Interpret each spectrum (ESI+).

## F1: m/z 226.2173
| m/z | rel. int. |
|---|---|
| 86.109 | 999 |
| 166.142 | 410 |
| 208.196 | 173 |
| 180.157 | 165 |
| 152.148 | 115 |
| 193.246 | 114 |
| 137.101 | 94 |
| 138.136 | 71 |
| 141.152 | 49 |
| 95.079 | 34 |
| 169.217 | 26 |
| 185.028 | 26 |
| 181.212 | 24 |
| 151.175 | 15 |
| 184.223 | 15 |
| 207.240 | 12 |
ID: Ion formula probably C14H28NO+. Estimated probability 0.69. Elutes at 1885 s.

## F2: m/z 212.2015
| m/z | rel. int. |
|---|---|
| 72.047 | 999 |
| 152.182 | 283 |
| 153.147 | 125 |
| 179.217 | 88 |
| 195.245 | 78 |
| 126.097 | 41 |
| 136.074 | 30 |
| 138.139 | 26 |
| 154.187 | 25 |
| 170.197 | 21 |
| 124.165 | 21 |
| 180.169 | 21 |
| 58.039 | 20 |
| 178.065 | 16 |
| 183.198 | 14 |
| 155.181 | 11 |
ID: Ion formula probably C13H26NO+. A better scan would help confirm this. Much of the strong signal is not assigned to this ion. Elutes at 1889 s.

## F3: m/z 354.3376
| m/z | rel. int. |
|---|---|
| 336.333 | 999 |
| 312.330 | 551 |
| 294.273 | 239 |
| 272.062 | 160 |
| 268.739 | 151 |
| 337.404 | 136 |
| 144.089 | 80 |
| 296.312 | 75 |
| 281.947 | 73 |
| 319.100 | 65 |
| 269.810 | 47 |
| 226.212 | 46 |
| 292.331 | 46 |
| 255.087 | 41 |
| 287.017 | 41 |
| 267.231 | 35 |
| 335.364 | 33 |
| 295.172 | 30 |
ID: Ion formula probably C22H44NO2+. Much of the strong signal is not assigned to this ion. Elutes at 1890 s.

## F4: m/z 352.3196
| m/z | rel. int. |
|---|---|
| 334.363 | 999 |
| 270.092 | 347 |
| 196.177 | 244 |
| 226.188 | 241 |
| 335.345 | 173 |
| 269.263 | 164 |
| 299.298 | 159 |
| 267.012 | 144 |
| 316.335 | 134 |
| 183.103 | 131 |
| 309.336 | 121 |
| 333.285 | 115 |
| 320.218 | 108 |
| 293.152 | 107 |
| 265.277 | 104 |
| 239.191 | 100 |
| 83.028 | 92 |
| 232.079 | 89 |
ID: Ion formula probably C20H43NNaO2+. This ion alone may not settle the call. Much of the strong signal is not assigned to this ion. Elutes at 1891 s.

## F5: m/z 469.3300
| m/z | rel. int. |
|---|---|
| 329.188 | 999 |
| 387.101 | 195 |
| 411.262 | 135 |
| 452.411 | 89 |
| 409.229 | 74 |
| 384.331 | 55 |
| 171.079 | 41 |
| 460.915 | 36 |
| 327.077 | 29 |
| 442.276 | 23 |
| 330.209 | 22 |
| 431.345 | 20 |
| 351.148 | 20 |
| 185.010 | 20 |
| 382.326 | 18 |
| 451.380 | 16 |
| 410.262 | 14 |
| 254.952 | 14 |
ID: Ion formula probably C28H46NaO4+. A better scan would help confirm this. Much of the strong signal is not assigned to this ion. Elutes at 1896 s.

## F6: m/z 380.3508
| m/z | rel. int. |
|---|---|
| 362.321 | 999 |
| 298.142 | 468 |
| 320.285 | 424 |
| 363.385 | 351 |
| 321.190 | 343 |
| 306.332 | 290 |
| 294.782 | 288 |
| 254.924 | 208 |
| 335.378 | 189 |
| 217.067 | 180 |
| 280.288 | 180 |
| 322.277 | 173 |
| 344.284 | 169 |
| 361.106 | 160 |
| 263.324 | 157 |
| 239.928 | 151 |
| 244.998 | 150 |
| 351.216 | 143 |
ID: Ion formula probably C22H47NNaO2+. This ion alone may not settle the call. Elutes at 1904 s.

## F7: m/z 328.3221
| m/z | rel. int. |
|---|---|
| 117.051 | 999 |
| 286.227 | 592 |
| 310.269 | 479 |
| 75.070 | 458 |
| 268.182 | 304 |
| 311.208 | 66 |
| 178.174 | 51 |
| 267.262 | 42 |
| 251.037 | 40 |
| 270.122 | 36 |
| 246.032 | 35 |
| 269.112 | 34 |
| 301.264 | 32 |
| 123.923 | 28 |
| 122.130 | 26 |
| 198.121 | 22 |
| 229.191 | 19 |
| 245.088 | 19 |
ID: Ion formula probably C20H42NO2+. Much of the strong signal is not assigned to this ion. Elutes at 1909 s.

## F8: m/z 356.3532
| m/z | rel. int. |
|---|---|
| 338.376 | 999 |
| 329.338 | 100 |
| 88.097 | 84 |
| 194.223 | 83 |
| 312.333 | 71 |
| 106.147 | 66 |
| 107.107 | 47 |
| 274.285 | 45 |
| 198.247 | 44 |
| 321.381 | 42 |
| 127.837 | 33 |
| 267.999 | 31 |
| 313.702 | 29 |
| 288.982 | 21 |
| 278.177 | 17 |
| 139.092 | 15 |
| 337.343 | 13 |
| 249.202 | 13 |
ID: Ion formula C22H46NO2+; adduct and structure open. Much of the strong signal is not assigned to this ion. Elutes at 1912 s.

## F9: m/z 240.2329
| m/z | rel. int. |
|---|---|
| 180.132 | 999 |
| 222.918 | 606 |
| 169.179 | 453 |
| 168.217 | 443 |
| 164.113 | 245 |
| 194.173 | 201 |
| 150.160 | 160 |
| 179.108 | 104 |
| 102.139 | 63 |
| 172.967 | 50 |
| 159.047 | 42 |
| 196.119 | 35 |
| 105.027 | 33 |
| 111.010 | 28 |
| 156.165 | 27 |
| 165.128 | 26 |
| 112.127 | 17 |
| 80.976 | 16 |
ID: Ion formula probably C15H30NO+. A better scan would help confirm this. Much of the strong signal is not assigned to this ion. Elutes at 1916 s.

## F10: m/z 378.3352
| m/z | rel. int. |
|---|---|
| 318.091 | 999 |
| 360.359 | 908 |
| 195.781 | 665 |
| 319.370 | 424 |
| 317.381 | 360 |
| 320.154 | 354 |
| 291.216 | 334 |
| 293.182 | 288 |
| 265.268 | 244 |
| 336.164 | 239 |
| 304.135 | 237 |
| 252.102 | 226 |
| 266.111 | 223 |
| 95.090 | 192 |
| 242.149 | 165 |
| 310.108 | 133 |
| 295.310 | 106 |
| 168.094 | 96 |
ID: Ion formula C22H45NNaO2+; adduct and structure open. This ion alone may not settle the call. Much of the strong signal is not assigned to this ion. Elutes at 1917 s.

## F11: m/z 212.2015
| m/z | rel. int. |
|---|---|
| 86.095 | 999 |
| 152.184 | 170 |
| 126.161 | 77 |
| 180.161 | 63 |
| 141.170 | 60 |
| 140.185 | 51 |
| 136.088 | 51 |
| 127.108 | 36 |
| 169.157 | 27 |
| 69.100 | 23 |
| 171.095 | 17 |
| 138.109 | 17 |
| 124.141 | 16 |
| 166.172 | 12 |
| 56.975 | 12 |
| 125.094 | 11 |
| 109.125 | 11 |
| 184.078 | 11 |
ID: Ion formula C13H26NO+; adduct and structure open. Much of the strong signal is not assigned to this ion. Elutes at 1917 s.

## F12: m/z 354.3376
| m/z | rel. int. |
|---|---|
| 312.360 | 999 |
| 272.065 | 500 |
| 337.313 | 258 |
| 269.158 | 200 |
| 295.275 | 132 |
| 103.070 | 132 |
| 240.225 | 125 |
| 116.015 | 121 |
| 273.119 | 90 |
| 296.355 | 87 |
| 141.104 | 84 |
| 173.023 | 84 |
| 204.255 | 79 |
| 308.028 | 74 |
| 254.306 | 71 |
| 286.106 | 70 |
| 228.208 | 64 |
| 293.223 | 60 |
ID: Ion formula probably C22H44NO2+. Much of the strong signal is not assigned to this ion. Elutes at 1918 s.

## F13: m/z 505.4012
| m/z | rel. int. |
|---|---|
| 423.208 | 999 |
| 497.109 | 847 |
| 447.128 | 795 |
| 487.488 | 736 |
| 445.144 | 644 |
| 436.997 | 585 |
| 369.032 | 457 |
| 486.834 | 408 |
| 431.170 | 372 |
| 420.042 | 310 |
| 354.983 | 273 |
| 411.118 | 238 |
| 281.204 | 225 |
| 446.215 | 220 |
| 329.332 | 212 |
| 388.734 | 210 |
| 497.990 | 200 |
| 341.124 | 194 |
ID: Ion formula probably C30H53N2O4+. A better scan would help confirm this. Much of the strong signal is not assigned to this ion. Elutes at 1918 s.

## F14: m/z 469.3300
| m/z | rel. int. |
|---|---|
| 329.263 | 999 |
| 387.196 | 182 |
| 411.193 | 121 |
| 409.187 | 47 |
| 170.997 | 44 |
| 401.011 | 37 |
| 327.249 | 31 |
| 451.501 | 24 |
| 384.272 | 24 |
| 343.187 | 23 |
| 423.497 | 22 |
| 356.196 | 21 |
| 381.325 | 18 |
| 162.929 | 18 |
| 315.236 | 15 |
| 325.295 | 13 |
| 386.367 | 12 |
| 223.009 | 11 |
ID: Ion formula probably C28H46NaO4+. A better scan would help confirm this. Elutes at 1942 s.

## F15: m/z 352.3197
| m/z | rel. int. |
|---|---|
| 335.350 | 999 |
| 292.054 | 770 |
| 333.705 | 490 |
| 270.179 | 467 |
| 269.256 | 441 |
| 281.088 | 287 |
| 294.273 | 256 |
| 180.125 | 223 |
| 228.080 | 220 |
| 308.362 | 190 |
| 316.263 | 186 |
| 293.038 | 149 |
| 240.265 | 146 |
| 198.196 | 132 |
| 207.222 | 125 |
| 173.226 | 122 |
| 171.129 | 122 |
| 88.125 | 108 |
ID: Ion formula probably C20H43NNaO2+. This ion alone may not settle the call. Much of the strong signal is not assigned to this ion. Elutes at 1948 s.

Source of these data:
Sample origin: Homo sapiens
Instrument: LTQ Orbitrap Velos
Run details: strain: HEK293T; treatment: viral protein orf9c plasmid; material: cells; time: 48 h
Dataset: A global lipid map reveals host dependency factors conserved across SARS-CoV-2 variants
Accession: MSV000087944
